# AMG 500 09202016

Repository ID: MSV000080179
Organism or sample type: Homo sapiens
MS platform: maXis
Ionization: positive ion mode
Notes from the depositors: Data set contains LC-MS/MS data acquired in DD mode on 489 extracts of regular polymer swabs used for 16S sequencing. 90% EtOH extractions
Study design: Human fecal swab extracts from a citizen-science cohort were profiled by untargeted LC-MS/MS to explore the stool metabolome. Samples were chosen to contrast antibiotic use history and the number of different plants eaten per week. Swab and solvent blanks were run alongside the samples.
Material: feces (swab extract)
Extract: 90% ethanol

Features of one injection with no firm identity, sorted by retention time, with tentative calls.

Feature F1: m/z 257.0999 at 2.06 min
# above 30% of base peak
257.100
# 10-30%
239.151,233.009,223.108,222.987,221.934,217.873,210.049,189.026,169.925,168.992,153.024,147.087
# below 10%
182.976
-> Best ion formula, uncertain: C10H18NaO6+. This ion alone may not settle the call. Much of the strong signal is not assigned to this ion.

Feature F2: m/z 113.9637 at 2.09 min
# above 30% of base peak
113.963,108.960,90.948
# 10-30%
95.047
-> Probably not a sample metabolite as such: iron adduct ion, FeC2H4NO+. This scan alone may not settle the call.

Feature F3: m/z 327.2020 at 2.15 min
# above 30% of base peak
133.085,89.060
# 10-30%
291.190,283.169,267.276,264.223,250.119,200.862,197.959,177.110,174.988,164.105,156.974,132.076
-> [M+H]+ of C14H30O8, probably heptaethylene glycol, OCCOCCOCCOCCOCCOCCOCCO.

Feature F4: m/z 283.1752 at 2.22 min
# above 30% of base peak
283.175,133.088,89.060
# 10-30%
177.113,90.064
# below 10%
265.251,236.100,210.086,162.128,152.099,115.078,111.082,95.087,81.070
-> [M+H]+ of C12H26O7; best candidate, uncertain: Hexaethylene glycol, OCCOCCOCCOCCOCCOCCO. This scan alone may not settle the call.
Candidates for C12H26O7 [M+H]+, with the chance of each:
0.54 Hexaethylene glycol, OCCOCCOCCOCCOCCOCCO
0.46 other
Peaks:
81.070 = C6H9+
89.060 = C4H9O2+ (C8H18O5 lost)
177.113 = C8H17O4+ (C4H10O3 lost)
283.175 = C12H27O7+ (precursor)

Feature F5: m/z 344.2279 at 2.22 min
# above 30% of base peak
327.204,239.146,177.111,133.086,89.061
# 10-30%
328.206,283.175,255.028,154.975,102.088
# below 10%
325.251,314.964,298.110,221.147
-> Composition C14H34NO8+; not identified further. This scan alone may not settle the call.

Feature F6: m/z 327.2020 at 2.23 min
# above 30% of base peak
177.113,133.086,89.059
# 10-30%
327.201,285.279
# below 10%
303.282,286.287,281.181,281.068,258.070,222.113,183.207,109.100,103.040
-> [M+H]+ of C14H30O8; best candidate, uncertain: heptaethylene glycol, OCCOCCOCCOCCOCCOCCOCCO.
Candidates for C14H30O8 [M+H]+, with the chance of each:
0.58 heptaethylene glycol, OCCOCCOCCOCCOCCOCCOCCO
0.42 other
Peaks:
89.059 = C4H9O2+
109.100 = C8H13+
133.086 = C6H13O3+ (C8H18O5 lost)
177.113 = C8H17O4+ (C6H14O4 lost)
327.201 = C14H31O8+ (precursor)

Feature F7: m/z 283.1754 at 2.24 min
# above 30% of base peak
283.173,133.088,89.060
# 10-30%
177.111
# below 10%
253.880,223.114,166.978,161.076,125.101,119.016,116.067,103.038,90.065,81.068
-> [M+H]+ of C12H26O7; best candidate, uncertain: Hexaethylene glycol, OCCOCCOCCOCCOCCOCCO. Class: Organooxygen compounds.
Candidates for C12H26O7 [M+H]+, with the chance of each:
0.58 Hexaethylene glycol, OCCOCCOCCOCCOCCOCCO
0.42 other
Peaks:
89.060 = C4H9O2+ (C8H18O5 lost)
283.173 = C12H27O7+ (precursor)

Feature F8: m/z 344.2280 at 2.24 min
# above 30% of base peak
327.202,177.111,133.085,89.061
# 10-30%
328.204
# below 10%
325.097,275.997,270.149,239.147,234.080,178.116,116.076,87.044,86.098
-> Composition C14H34NO8+; not identified further. This scan alone may not settle the call.

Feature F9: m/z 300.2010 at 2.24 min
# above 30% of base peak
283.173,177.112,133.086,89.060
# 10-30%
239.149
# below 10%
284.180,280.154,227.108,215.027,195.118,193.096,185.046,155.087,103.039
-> Best ion formula, uncertain: C12H30NO7+. This scan alone may not settle the call.
Peaks:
89.060 = C4H9O2+
103.039 = C4H7O3+ (C8H23NO4 lost)
133.086 = C6H13O3+ (C6H17NO4 lost)
239.149 = C10H23O6+ (C2H7NO lost)

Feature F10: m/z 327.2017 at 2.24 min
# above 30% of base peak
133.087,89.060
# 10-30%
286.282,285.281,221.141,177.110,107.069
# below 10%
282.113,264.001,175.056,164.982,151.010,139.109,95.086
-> Composition C14H31O8+; not identified further. This scan alone may not settle the call.

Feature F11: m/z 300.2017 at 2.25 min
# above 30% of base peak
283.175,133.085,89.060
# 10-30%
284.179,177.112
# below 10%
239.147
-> [M+NH4]+ of C12H26O7; best candidate, uncertain: Hexaethylene glycol, OCCOCCOCCOCCOCCOCCO. This scan alone may not settle the call.
Candidates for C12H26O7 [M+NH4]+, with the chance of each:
0.52 Hexaethylene glycol, OCCOCCOCCOCCOCCOCCO
0.48 other
Peaks:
89.060 = C4H9O2+
283.175 = C12H27O7+ (NH3 lost)

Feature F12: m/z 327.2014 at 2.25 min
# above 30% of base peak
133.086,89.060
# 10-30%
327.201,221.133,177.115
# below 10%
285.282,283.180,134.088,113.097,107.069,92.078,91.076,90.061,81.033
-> [M+H]+ of C14H30O8, probably heptaethylene glycol, OCCOCCOCCOCCOCCOCCOCCO.
Candidates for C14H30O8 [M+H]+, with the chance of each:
0.87 heptaethylene glycol, OCCOCCOCCOCCOCCOCCOCCO
0.13 other
Peaks:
81.033 = C5H5O+
89.060 = C4H9O2+
91.076 = C4H11O2+
113.097 = C7H13O+
133.086 = C6H13O3+ (C8H18O5 lost)
327.201 = C14H31O8+ (precursor)

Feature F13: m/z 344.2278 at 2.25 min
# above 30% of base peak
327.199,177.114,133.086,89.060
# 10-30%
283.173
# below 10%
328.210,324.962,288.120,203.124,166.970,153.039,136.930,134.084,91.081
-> Best ion formula, uncertain: C14H34NO8+. This scan alone may not settle the call.
Peaks:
89.060 = C4H9O2+
133.086 = C6H13O3+
153.039 = C4H9O6+ (C10H25NO2 lost)

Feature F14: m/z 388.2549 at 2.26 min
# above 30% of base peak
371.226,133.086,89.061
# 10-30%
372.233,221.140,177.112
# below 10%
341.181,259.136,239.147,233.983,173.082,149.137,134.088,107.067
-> Best ion formula, uncertain: C16H38NO9+. This scan alone may not settle the call.

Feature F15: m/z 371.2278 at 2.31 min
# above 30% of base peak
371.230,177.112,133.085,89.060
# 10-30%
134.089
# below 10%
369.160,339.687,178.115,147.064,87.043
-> Composition C16H35O9+; not identified further. This scan alone may not settle the call.
Peaks:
87.043 = C4H7O2+
89.060 = C4H9O2+
133.085 = C6H13O3+
177.112 = C8H17O4+ (C8H18O5 lost)
371.230 = C16H35O9+ (precursor)

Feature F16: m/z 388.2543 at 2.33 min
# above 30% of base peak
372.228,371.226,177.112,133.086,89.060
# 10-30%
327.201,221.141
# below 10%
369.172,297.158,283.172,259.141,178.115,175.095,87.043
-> [M+NH4]+ of C16H34O9, probably Octaethylene glycol, OCCOCCOCCOCCOCCOCCOCCOCCO. Class: Organooxygen compounds.
Candidates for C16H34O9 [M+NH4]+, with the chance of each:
0.88 Octaethylene glycol, OCCOCCOCCOCCOCCOCCOCCOCCO
0.12 other
Peaks:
87.043 = C4H7O2+
89.060 = C4H9O2+
133.086 = C6H13O3+
177.112 = C8H17O4+
327.201 = C14H31O8+ (C2H7NO lost)

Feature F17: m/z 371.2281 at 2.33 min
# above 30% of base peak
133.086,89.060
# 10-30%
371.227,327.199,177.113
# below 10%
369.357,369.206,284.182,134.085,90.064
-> Composition C16H35O9+; not identified further. This scan alone may not settle the call.
Peaks:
89.060 = C4H9O2+
133.086 = C6H13O3+
177.113 = C8H17O4+ (C8H18O5 lost)
371.227 = C16H35O9+ (precursor)

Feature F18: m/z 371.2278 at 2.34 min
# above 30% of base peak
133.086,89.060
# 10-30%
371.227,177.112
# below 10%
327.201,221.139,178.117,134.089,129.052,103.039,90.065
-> [M+H]+ of C16H34O9, probably Octaethylene glycol, OCCOCCOCCOCCOCCOCCOCCOCCO.
Candidates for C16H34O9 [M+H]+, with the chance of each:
0.89 Octaethylene glycol, OCCOCCOCCOCCOCCOCCOCCOCCO
0.11 other
Peaks:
89.060 = C4H9O2+
103.039 = C4H7O3+
133.086 = C6H13O3+
177.112 = C8H17O4+ (C8H18O5 lost)
221.139 = C10H21O5+ (C6H14O4 lost)
327.201 = C14H31O8+ (C2H4O lost)
371.227 = C16H35O9+ (precursor)

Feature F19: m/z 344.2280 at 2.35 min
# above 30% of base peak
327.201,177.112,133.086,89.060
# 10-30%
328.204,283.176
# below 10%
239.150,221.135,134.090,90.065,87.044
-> [M+NH4]+ of C14H30O8; best candidate, uncertain: heptaethylene glycol, OCCOCCOCCOCCOCCOCCOCCO. Class: Organooxygen compounds.
Candidates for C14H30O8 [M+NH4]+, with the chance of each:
0.56 heptaethylene glycol, OCCOCCOCCOCCOCCOCCOCCO
0.44 other
Peaks:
87.044 = C4H7O2+
89.060 = C4H9O2+
133.086 = C6H13O3+
177.112 = C8H17O4+ (C6H17NO4 lost)
239.150 = C10H23O6+ (C4H11NO2 lost)
283.176 = C12H27O7+ (C2H7NO lost)
327.201 = C14H31O8+ (NH3 lost)

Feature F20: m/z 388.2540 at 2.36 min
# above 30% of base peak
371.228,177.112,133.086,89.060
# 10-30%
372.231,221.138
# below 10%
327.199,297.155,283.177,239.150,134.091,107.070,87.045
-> [M+NH4]+ of C16H34O9, probably Octaethylene glycol, OCCOCCOCCOCCOCCOCCOCCOCCO. Class: Organooxygen compounds.
Candidates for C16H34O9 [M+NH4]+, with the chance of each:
0.90 Octaethylene glycol, OCCOCCOCCOCCOCCOCCOCCOCCO
0.10 other
Peaks:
87.045 = C4H7O2+
89.060 = C4H9O2+
107.070 = C4H11O3+
133.086 = C6H13O3+
177.112 = C8H17O4+
371.228 = C16H35O9+ (NH3 lost)

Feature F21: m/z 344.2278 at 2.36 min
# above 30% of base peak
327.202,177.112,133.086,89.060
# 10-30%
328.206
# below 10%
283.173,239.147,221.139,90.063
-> [M+NH4]+ of C14H30O8; best candidate, uncertain: heptaethylene glycol, OCCOCCOCCOCCOCCOCCOCCO. Class: Organooxygen compounds.
Candidates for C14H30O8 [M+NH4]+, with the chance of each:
0.56 heptaethylene glycol, OCCOCCOCCOCCOCCOCCOCCO
0.44 other
Peaks:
89.060 = C4H9O2+
133.086 = C6H13O3+
177.112 = C8H17O4+ (C6H17NO4 lost)
327.202 = C14H31O8+ (NH3 lost)

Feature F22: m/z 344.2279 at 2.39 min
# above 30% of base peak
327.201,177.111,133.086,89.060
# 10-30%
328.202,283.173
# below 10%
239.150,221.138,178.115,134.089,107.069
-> [M+NH4]+ of C14H30O8; best candidate, uncertain: heptaethylene glycol, OCCOCCOCCOCCOCCOCCOCCO.
Candidates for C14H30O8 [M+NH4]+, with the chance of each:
0.55 heptaethylene glycol, OCCOCCOCCOCCOCCOCCOCCO
0.45 other
Peaks:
89.060 = C4H9O2+
133.086 = C6H13O3+
177.111 = C8H17O4+ (C6H17NO4 lost)
239.150 = C10H23O6+ (C4H11NO2 lost)
327.201 = C14H31O8+ (NH3 lost)

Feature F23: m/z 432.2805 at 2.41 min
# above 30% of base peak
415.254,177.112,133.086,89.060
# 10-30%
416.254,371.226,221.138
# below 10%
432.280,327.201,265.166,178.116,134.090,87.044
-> [M+NH4]+ of C18H38O10, probably Nonaethylene glycol, OCCOCCOCCOCCOCCOCCOCCOCCOCCO. Class: Organooxygen compounds.
Candidates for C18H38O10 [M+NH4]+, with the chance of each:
0.86 Nonaethylene glycol, OCCOCCOCCOCCOCCOCCOCCOCCOCCO
0.14 other
Peaks:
87.044 = C4H7O2+
89.060 = C4H9O2+
133.086 = C6H13O3+
177.112 = C8H17O4+
221.138 = C10H21O5+
327.201 = C14H31O8+ (C4H11NO2 lost)
415.254 = C18H39O10+ (NH3 lost)
432.280 = C18H42NO10+ (precursor)

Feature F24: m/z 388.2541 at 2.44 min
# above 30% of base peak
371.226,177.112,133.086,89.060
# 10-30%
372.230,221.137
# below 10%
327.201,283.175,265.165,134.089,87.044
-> Composition C16H38NO9+; not identified further. Class: Organooxygen compounds.
Peaks:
87.044 = C4H7O2+
89.060 = C4H9O2+
133.086 = C6H13O3+
177.112 = C8H17O4+
283.175 = C12H27O7+ (C4H11NO2 lost)
327.201 = C14H31O8+ (C2H7NO lost)

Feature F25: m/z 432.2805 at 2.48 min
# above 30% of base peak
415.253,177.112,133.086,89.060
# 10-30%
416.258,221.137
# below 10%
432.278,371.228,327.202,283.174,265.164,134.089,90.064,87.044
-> [M+NH4]+ of C18H38O10, probably Nonaethylene glycol, OCCOCCOCCOCCOCCOCCOCCOCCOCCO. Class: Organooxygen compounds.
Candidates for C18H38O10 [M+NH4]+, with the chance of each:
0.86 Nonaethylene glycol, OCCOCCOCCOCCOCCOCCOCCOCCOCCO
0.14 other
Peaks:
87.044 = C4H7O2+
89.060 = C4H9O2+
133.086 = C6H13O3+
177.112 = C8H17O4+
327.202 = C14H31O8+ (C4H11NO2 lost)
371.228 = C16H35O9+ (C2H7NO lost)
415.253 = C18H39O10+ (NH3 lost)
432.278 = C18H42NO10+ (precursor)

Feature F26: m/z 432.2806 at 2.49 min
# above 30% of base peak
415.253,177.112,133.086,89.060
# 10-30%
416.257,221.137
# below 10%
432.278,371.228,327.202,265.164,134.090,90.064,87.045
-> [M+NH4]+ of C18H38O10, probably Nonaethylene glycol, OCCOCCOCCOCCOCCOCCOCCOCCOCCO. Class: Organooxygen compounds.
Candidates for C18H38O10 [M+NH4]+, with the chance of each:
0.86 Nonaethylene glycol, OCCOCCOCCOCCOCCOCCOCCOCCOCCO
0.14 other
Peaks:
87.045 = C4H7O2+
89.060 = C4H9O2+
133.086 = C6H13O3+
177.112 = C8H17O4+
327.202 = C14H31O8+ (C4H11NO2 lost)
371.228 = C16H35O9+ (C2H7NO lost)
415.253 = C18H39O10+ (NH3 lost)
432.278 = C18H42NO10+ (precursor)

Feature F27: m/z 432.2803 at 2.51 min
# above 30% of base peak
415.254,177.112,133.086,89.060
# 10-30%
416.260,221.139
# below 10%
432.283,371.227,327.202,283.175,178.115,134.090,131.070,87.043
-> [M+NH4]+ of C18H38O10, probably Nonaethylene glycol, OCCOCCOCCOCCOCCOCCOCCOCCOCCO. Class: Organooxygen compounds.
Candidates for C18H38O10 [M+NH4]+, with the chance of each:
0.86 Nonaethylene glycol, OCCOCCOCCOCCOCCOCCOCCOCCOCCO
0.14 other
Peaks:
87.043 = C4H7O2+
89.060 = C4H9O2+
131.070 = C6H11O3+
133.086 = C6H13O3+
177.112 = C8H17O4+
221.139 = C10H21O5+
283.175 = C12H27O7+ (C6H15NO3 lost)
327.202 = C14H31O8+ (C4H11NO2 lost)
371.227 = C16H35O9+ (C2H7NO lost)
415.254 = C18H39O10+ (NH3 lost)
432.283 = C18H42NO10+ (precursor)

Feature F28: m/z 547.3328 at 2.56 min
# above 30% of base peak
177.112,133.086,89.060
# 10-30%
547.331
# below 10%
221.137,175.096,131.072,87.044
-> [M+H]+ of C24H50O13, probably dodecaethylene glycol, OCCOCCOCCOCCOCCOCCOCCOCCOCCOCCOCCOCCO.
Candidates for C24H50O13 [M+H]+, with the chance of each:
0.71 dodecaethylene glycol, OCCOCCOCCOCCOCCOCCOCCOCCOCCOCCOCCOCCO
0.29 other
Peaks:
87.044 = C4H7O2+
89.060 = C4H9O2+
133.086 = C6H13O3+
175.096 = C8H15O4+
177.112 = C8H17O4+
547.331 = C24H51O13+ (precursor)

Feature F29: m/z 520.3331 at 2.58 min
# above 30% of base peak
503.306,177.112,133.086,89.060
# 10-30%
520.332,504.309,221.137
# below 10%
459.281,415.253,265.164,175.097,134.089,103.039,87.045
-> [M+NH4]+ of C22H46O12, probably undecaethylene glycol, OCCOCCOCCOCCOCCOCCOCCOCCOCCOCCOCCO.
Candidates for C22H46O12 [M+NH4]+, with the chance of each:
0.85 undecaethylene glycol, OCCOCCOCCOCCOCCOCCOCCOCCOCCOCCOCCO
0.15 other
Peaks:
87.045 = C4H7O2+
89.060 = C4H9O2+
103.039 = C4H7O3+
133.086 = C6H13O3+
175.097 = C8H15O4+
177.112 = C8H17O4+
265.164 = C12H25O6+
459.281 = C20H43O11+ (C2H7NO lost)
503.306 = C22H47O12+ (NH3 lost)
520.332 = C22H50NO12+ (precursor)
